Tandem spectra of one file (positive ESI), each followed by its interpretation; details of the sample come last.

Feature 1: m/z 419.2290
83.086 73 C6H11+
95.086 23 C7H11+
97.101 44 C7H13+
111.081 41 C7H11O+
125.096 67 C8H13O+
157.086 22 C8H13O3+
173.118 21 C9H17O3+
175.097 49 C8H15O4+
189.112 54 C9H17O4+
213.112 81 C11H17O4+
227.128 100 C12H19O4+
231.123 32 C11H19O5+
245.139 37 C12H21O5+
401.218 55 C20H33O8+
ID: Tentative composition C20H35O9+. Observed at 3.0 min.

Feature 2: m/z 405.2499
55.055 22 C4H7+
79.054 16 C6H7+
83.086 23 C6H11+
97.101 79 C7H13+
107.086 28 C8H11+
125.096 100 C8H13O+
143.107 15 C8H15O2+
171.102 21 C9H15O3+
189.112 70 C9H17O4+
217.144 41 C11H21O4+
227.128 36 C12H19O4+
245.138 42 C12H21O5+
369.228 17 C20H33O6+
387.238 54 C20H35O7+
ID: Tentative composition C20H37O8+. Observed at 3.0 min.

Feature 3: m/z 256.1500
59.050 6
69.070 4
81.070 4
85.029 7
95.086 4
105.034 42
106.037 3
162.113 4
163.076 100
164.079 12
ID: Fragments with one fitting formula: 59.050 C3H7O+. No formula scored well. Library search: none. Observed at 3.0 min.

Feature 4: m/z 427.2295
59.050 12 C3H7O+
81.070 2 C6H9+
93.070 2 C7H9+
95.086 2 C7H11+
99.044 3 C5H7O2+
107.086 3 C8H11+
109.101 2 C8H13+
119.086 2 C9H11+
123.081 2 C8H11O+
125.096 2 C8H13O+
127.075 2 C7H11O2+
165.091 2 C10H13O2+
211.094 3 C9H16NaO4+
427.230 100 C20H36NaO8+ (precursor)
ID: Likely formula C20H36O8 ([M+Na]+, ion C20H36NaO8+). Estimated probability 0.86. Observed at 3.0 min.

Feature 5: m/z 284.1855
59.050 42 C3H7O+
81.034 36 C5H5O+
81.070 25 C6H9+
83.086 23 C6H11+
85.029 20 C4H5O2+
89.060 27
93.070 18 C7H9+
95.049 20 C6H7O+
95.086 28 C7H11+
105.034 26 C7H5O+
107.086 21 C8H11+
163.076 100
193.122 43 C12H17O2+
211.133 18 C12H19O3+
ID: Likely formula C15H22O4 ([M+NH4]+, ion C15H26NO4+). Estimated probability 0.75. Observed at 3.0 min.

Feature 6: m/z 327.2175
59.050 69 C3H7O+
81.070 44 C6H9+
85.029 44 C4H5O2+
89.060 59
93.070 54 C7H9+
95.086 53 C7H11+
99.044 64 C5H7O2+
99.081 46 C6H11O+
107.086 53 C8H11+
125.096 55 C8H13O+
205.123 78
223.133 73 C13H19O3+
291.195 100 C18H27O3+
309.205 46 C18H29O4+
ID: Ion formula C18H31O5+; adduct and structure open. This scan alone may not settle the call. Estimated probability 0.97. Observed at 3.0 min.

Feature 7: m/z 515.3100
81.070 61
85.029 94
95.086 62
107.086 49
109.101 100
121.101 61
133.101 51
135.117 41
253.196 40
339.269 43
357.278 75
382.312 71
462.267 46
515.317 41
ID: Fragments with one fitting formula: 135.117 C10H15+, 133.101 C10H13+, 121.101 C9H13+, 109.101 C8H13+, 107.086 C8H11+, 95.086 C7H11+, 85.029 C4H5O2+, 81.070 C6H9+. No formula scored well. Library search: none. Observed at 3.0 min.

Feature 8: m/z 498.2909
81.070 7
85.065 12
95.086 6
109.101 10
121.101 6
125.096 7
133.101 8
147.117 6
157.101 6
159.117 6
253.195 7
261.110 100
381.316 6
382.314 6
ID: Ion formula C26H44NO6S+; adduct and structure open. This scan alone may not settle the call. Observed at 3.0 min.

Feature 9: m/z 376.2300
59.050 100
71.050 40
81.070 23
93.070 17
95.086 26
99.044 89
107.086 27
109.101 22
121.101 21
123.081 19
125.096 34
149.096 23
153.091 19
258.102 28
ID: Formula candidates: C16H35NNaO7+ (score 0.57, explains 95%); C22H34NO2S+ (score 0.43, explains 95%). If right, neutral C16H35NO7, [M+Na]+. Under C16H35NNaO7+: fragments: 153.091 C9H13O2+, 149.096 C10H13O+, 125.096 C8H13O+, 123.081 C8H11O+, 121.101 C9H13+, 109.101 C8H13+, 107.086 C8H11+, 99.044 C5H7O2+, 95.086 C7H11+, 93.070 C7H9+, 81.070 C6H9+, 71.050 C4H7O+, 59.050 C3H7O+. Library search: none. Observed at 3.0 min.

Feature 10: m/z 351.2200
81.070 9 C6H9+
93.070 8 C7H9+
95.086 8 C7H11+
99.044 11 C5H7O2+
107.086 8 C8H11+
109.065 7 C7H9O+
109.101 8 C8H13+
123.081 7 C8H11O+
125.096 12 C8H13O+
157.101 9 C12H13+
183.102 9 C10H15O3+
253.196 7 C19H25+
333.206 9 C20H29O4+
351.215 100 C20H31O5+ (precursor)
ID: Tentative composition C20H31O5+. Estimated probability 0.72. Observed at 3.0 min.

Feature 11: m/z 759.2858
89.060 7 C4H9O2+
227.119 4 C14H15N2O+
237.102 3
253.133 8 C16H17N2O+
261.110 16 C10H17N2O6+
262.113 3
279.113 10 C17H15N2O2+
297.123 100 C17H17N2O3+
298.127 13
299.139 10 C17H19N2O3+
339.135 20 C19H19N2O4+
353.231 4
473.155 9 C23H25N2O9+
583.254 11
ID: Likely formula C39H42N4O12 ([M+H]+, ion C39H43N4O12+). Class: Tetrapyrroles and derivatives. Estimated probability 0.85. Observed at 3.0 min.

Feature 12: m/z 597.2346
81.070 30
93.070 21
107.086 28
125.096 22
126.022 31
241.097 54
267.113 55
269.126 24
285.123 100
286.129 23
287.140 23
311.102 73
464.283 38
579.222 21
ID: Fragments with one fitting formula: 107.086 C8H11+, 93.070 C7H9+, 81.070 C6H9+. No formula scored well. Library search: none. Observed at 3.0 min.

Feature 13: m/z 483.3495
81.070 23 C6H9+
95.086 22 C7H11+
107.086 25 C8H11+
126.022 100
135.117 21 C10H15+
147.117 21 C11H15+
161.133 25 C12H17+
175.148 23 C13H19+
201.164 39 C15H21+
208.064 24
215.180 29 C16H23+
339.269 24
464.283 51
465.286 27
ID: Tentative composition C24H51O9+. This scan alone may not settle the call. Estimated probability 0.70. Observed at 3.0 min.

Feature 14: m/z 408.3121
85.029 14 C4H5O2+
100.076 33 C5H10NO+
107.086 15 C8H11+
159.117 13 C12H15+
199.148 14 C15H19+
209.133 24 C16H17+
213.164 18 C16H21+
227.144 20
319.242 33 C24H31+
337.253 70 C24H33O+
338.256 20
354.280 100 C24H36NO+
355.284 26
372.290 20 C24H38NO2+
ID: [M+H]+ of C24H41NO4; a weak lead is CC(CCC(N)=O)C1CCC2C3C(O)CC4CC(O)CCC4(C)C3CC(O)C12C or something close to it. Class: Steroids and steroid derivatives. Estimated probability 0.50. Observed at 3.0 min.
Possible structures for C24H41NO4 [M+H]+ (probability): CC(CCC(N)=O)C1CCC2C3C(O)CC4CC(O)CCC4(C)C3CC(O)C12C, p=0.32; something else, p=0.68

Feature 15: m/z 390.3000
57.070 13 C4H9+
71.086 22 C5H11+
81.070 11 C6H9+
93.070 9 C7H9+
95.086 15 C7H11+
107.086 15 C8H11+
109.101 10 C8H13+
121.101 9 C9H13+
122.027 19
125.096 11 C8H13O+
149.024 100 C8H5O3+
167.034 11
337.253 14 C24H33O+
354.280 17 C24H36NO+
ID: Tentative composition C24H40NO3+. Estimated probability 0.65. Observed at 3.0 min.

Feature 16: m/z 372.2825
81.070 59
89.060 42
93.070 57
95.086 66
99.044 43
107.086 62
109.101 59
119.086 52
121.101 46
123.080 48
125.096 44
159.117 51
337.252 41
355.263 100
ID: Fragments with one fitting formula: 159.117 C12H15+, 121.101 C9H13+, 119.086 C9H11+, 109.101 C8H13+, 107.086 C8H11+, 95.086 C7H11+, 93.070 C7H9+, 89.060 C4H9O2+, 81.070 C6H9+. Possible markers: 89.060 (polyethylene glycol unit). No formula scored well. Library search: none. Observed at 3.0 min.

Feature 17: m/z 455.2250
81.070 1 C6H9+
83.086 1 C6H11+
97.101 3 C7H13+
107.086 2 C8H11+
125.096 7 C8H13O+
135.080 1
171.102 2 C9H15O3+
189.112 6 C9H17O4+
211.094 27 C9H16NaO4+
212.098 2
245.138 6 C12H21O5+
267.120 18 C12H20NaO5+
268.124 2
455.226 100 C21H36NaO9+ (precursor)
ID: Tentative composition C21H36NaO9+. Observed at 3.1 min.

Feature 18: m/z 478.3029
55.055 10 C4H7+
59.050 100 C3H7O+
81.070 10 C6H9+
83.049 14 C5H7O+
95.086 8 C7H11+
101.060 10 C5H9O2+
107.086 9 C8H11+
109.101 9 C8H13+
125.096 14 C8H13O+
165.091 6 C10H13O2+
181.122 6 C11H17O2+
191.107 7 C12H15O2+
227.128 11 C12H19O4+
443.266 11 C23H39O8+
ID: Likely formula C23H40O9 ([M+NH4]+, ion C23H44NO9+). Estimated probability 0.86. Observed at 3.1 min.

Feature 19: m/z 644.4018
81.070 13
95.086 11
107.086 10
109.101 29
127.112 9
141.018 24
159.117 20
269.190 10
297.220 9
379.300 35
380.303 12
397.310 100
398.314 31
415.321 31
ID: Likely formula C33H54O11 ([M+NH4]+, ion C33H58NO11+). Observed at 3.1 min.

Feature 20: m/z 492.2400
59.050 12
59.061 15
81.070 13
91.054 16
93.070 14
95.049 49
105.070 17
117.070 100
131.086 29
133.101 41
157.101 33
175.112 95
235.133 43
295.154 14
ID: Fragments with one fitting formula: 157.101 C12H13+, 133.101 C10H13+, 131.086 C10H11+, 117.070 C9H9+, 105.070 C8H9+, 93.070 C7H9+, 91.054 C7H7+, 81.070 C6H9+, 59.061 C2H7N2+, 59.050 C3H7O+. Possible markers: 91.054 (benzyl or tropylium). No formula scored well. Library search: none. Observed at 3.1 min.

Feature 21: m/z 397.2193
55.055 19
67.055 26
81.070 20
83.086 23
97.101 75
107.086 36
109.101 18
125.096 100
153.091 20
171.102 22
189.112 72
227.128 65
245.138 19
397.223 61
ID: Fragments with one fitting formula: 109.101 C8H13+, 107.086 C8H11+, 97.101 C7H13+, 83.086 C6H11+, 81.070 C6H9+, 67.055 C5H7+, 55.055 C4H7+. Formula candidates: C19H34NaO7+ (score 0.14, explains 100%). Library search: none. Observed at 3.1 min.

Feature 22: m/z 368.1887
79.055 58 C6H7+
91.054 50 C7H7+
93.070 60 C7H9+
95.086 51 C7H11+
105.070 46 C8H9+
107.086 46 C8H11+
117.070 47 C9H9+
122.027 83 C3H8NO2S+
131.086 51 C10H11+
132.012 92 C4H6NO2S+
187.148 54 C14H19+
308.168 56 C17H26NO2S+
322.184 46 C18H28NO2S+
368.187 100 C19H30NO4S+ (precursor)
ID: Likely formula C19H29NO4S ([M+H]+, ion C19H30NO4S+). Estimated probability 0.86. Observed at 3.1 min.

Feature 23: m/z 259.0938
55.055 8 C4H7+
57.070 8 C4H9+
67.055 8 C5H7+
69.070 13 C5H9+
71.086 8 C5H11+
81.070 11 C6H9+
83.086 10 C6H11+
85.029 15 C4H5O2+
95.086 14 C7H11+
97.065 8 C6H9O+
97.101 9 C7H13+
162.113 8
240.269 18
259.094 100 C13H16NaO4+ (precursor)
ID: Likely formula C13H16O4 ([M+Na]+, ion C13H16NaO4+). Estimated probability 0.81. Observed at 3.1 min.

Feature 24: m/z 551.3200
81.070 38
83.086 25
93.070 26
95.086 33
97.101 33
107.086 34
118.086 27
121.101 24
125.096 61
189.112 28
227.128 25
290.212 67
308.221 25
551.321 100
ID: Fragments with one fitting formula: 121.101 C9H13+, 118.086 C5H12NO2+, 107.086 C8H11+, 97.101 C7H13+, 95.086 C7H11+, 93.070 C7H9+, 83.086 C6H11+, 81.070 C6H9+. Formula candidates: C25H47N2O11+ (score 0.08, explains 100%). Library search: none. Observed at 3.1 min.

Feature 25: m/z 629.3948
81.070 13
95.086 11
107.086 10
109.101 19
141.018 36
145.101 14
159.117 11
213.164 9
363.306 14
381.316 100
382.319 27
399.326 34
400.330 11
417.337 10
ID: Likely formula C33H56O11 ([M+H]+, ion C33H57O11+). Observed at 3.1 min.

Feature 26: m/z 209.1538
71.050 42 C4H7O+
84.960 31
93.070 20 C7H9+
99.044 63 C5H7O2+
107.086 18 C8H11+
123.081 100 C8H11O+
133.101 43 C10H13+
135.081 18 C9H11O+
139.039 17
151.112 58 C10H15O+
153.091 22 C9H13O2+
173.133 19 C13H17+
191.143 17 C13H19O+
209.154 26 C13H21O2+ (precursor)
ID: Likely formula C13H20O2 ([M+H]+, ion C13H21O2+). Estimated probability 0.78. Observed at 3.1 min.
Possible structures for C13H20O2 [M+H]+ (probability): CC(=O)C=CC12OC1(C)CCCC2(C)C, p=0.11; 3,5,5-trimethyl-4-(3-oxobutyl)cyclohex-2-en-1-one, CC(=O)CCC1C(C)=CC(=O)CC1(C)C, p=0.09; something else, p=0.80

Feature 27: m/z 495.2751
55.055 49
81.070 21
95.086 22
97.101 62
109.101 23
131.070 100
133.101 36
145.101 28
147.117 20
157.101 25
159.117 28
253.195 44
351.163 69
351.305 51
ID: Fragments with one fitting formula: 159.117 C12H15+, 157.101 C12H13+, 147.117 C11H15+, 145.101 C11H13+, 133.101 C10H13+, 109.101 C8H13+, 97.101 C7H13+, 95.086 C7H11+, 81.070 C6H9+, 55.055 C4H7+. Formula candidates: C27H43O6S+ (score 0.10, explains 93%). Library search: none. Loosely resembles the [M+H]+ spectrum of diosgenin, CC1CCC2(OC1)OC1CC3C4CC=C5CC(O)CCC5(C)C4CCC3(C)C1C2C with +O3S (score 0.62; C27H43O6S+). Observed at 3.1 min.

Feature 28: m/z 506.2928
97.101 17 C7H13+
121.101 12 C9H13+
125.096 29 C8H13O+
163.112 18 C11H15O+
181.123 17 C11H17O2+
189.112 24 C9H17O4+
191.107 17 C12H15O2+
227.128 100 C12H19O4+
228.132 13
245.139 67 C12H21O5+
283.154 19 C15H23O5+
301.164 21 C15H25O6+
453.249 12 C24H37O8+
471.259 30 C24H39O9+
ID: Tentative composition C24H44NO10+. Estimated probability 0.88. Observed at 3.1 min.

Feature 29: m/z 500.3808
57.034 7 C3H5O+
59.050 100 C3H7O+
81.070 4
99.081 4
115.076 4
117.091 38 C6H13O2+
175.133 13 C9H19O3+
233.175 4 C12H25O4+
ID: [M+NH4]+ of C24H50O9; best candidate, uncertain: PPG (8), CC(O)COC(C)COC(C)COC(C)COC(C)COC(C)COC(C)COC(C)CO. Class: Organooxygen compounds. Estimated probability 0.70. Observed at 3.1 min.
Possible structures for C24H50O9 [M+NH4]+ (probability): PPG (8), CC(O)COC(C)COC(C)COC(C)COC(C)COC(C)COC(C)COC(C)CO, p=0.70; CC(O)COC(C)COC(C)COC(C)COCC(C)OCC(C)OCC(C)OCC(C)O, p=0.06; something else, p=0.24

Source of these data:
Source: Homo sapiens
Acquired on: Q Exactive
Sample: method: C18 reverse phase, positive ESI, Q Exactive; material: feces; time: day 9; extract: ethanol-water (9:1)
Repository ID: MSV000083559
